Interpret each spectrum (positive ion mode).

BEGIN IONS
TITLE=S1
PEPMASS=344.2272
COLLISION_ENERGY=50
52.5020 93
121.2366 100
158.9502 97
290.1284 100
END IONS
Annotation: Ion formula probably C14H34NO8+. This scan alone may not settle the call. Much of the strong signal is not assigned to this ion. It comes off at 357 s.

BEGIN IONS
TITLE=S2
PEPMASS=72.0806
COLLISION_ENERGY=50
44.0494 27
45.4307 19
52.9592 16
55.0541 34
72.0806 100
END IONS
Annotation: C4H10N+; most likely C4H9N as [M+H]+. No structure assigned. It comes off at 356 s.
Assigned peaks: 44.0494 C2H6N+ (loss of C2H4); 55.0541 C4H7+ (loss of NH3); 72.0806 C4H10N+ precursor
Possible structures for C4H9N [M+H]+ (probability): Pyrrolidine, C1CCNC1: 0.18; none of these: 0.82

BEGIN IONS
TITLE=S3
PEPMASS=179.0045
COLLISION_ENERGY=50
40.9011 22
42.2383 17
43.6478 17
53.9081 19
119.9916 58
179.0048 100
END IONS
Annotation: Likely inorganic or metal-containing ion. This scan alone may not settle the call. It comes off at 359 s.

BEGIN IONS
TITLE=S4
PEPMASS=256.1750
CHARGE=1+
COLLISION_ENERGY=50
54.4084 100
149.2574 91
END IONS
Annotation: Ion formula C10H26NO6+; adduct and structure open. This ion alone may not settle the call. Much of the strong signal is not assigned to this ion. It comes off at 355 s.

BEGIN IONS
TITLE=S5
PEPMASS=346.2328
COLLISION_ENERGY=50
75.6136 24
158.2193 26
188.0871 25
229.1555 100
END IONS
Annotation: Ion formula C16H32N3O5+; adduct and structure open. This scan alone may not settle the call. It comes off at 357 s.

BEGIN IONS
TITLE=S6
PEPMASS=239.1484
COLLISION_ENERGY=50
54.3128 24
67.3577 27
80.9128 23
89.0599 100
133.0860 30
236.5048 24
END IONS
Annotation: C10H23O6+; most likely C10H22O6 as [M+H]+. No structure assigned. It comes off at 356 s.
Assigned peaks: 89.0599 C4H9O2+; 133.0860 C6H13O3+
Possible structures for C10H22O6 [M+H]+ (probability): pentaethylene glycol, OCCOCCOCCOCCOCCO: 0.46; none of these: 0.54

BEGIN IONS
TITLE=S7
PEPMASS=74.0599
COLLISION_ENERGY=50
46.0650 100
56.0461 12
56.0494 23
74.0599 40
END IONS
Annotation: C3H8NO+; most likely C3H7NO as [M+H]+. No structure assigned. The spectrum may be mixed. It comes off at 356 s.
Assigned peaks: 46.0650 C2H8N+ (loss of CO); 56.0494 C3H6N+ (loss of H2O); 74.0599 C3H8NO+ precursor
Possible structures for C3H7NO [M+H]+ (probability): N-Methylacetamide, CNC(C)=O: 0.30; Acetone oxime, CC(C)=NO: 0.09; none of these: 0.61

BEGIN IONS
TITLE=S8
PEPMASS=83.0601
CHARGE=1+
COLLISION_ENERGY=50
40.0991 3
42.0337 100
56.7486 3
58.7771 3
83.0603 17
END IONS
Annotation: Ion formula C4H7N2+; adduct and structure open. This scan alone may not settle the call. It comes off at 357 s.
Assigned peaks: 42.0337 C2H4N+ (loss of C2H3N); 83.0603 C4H7N2+ precursor

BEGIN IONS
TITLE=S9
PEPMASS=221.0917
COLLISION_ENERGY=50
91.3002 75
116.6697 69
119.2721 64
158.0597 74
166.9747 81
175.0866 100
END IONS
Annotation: C11H13N2O3+; most likely C11H12N2O3 as [M+H]+. No structure assigned. Much of the strong signal is not assigned to this ion. It comes off at 356 s.

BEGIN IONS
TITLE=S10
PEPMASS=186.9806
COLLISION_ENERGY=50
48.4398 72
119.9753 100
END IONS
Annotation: Likely inorganic or metal-containing ion. This scan alone may not settle the call. The spectrum may be mixed. It comes off at 357 s.

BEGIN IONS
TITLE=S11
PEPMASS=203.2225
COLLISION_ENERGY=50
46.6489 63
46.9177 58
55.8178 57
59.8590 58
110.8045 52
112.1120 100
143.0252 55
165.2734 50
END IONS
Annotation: Ion formula probably C10H27N4+. Much of the strong signal is not assigned to this ion. It comes off at 356 s.

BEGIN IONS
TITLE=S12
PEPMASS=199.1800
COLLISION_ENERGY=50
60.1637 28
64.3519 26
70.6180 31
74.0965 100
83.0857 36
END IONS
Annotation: C11H23N2O+; most likely C11H22N2O as [M+H]+. No structure assigned. This scan alone may not settle the call. It comes off at 356 s.
Assigned peaks: 74.0965 C4H12N+; 83.0857 C6H11+
Possible structures for C11H22N2O [M+H]+ (probability): 3-cyclohexyl-1,1-diethylurea, CCN(CC)C(=O)NC1CCCCC1: 0.18; none of these: 0.82

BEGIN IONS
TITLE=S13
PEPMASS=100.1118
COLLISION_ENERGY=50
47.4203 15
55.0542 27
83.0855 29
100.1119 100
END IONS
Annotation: Ion formula C6H14N+; adduct and structure open. It comes off at 358 s.
Assigned peaks: 55.0542 C4H7+ (loss of C2H7N); 83.0855 C6H11+ (loss of NH3); 100.1119 C6H14N+ precursor

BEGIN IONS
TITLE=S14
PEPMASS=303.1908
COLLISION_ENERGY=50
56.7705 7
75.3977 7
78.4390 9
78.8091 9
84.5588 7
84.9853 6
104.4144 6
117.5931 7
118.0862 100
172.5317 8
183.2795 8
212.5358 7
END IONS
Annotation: Ion formula probably C14H27N2O5+. It comes off at 356 s.
Assigned peaks: 118.0862 C5H12NO2+

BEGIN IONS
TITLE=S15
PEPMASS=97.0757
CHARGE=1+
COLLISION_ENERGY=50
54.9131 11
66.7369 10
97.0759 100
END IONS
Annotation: Ion formula C5H9N2+; adduct and structure open. This scan alone may not settle the call. It comes off at 356 s.

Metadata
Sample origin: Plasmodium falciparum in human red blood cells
Acquired on: Thermo Orbitrap Exploris 240
Treatment: vehicle (DMSO)
Material: red blood cells
Strain: PfD7-GFP
Health: infected
Time: 12 h
This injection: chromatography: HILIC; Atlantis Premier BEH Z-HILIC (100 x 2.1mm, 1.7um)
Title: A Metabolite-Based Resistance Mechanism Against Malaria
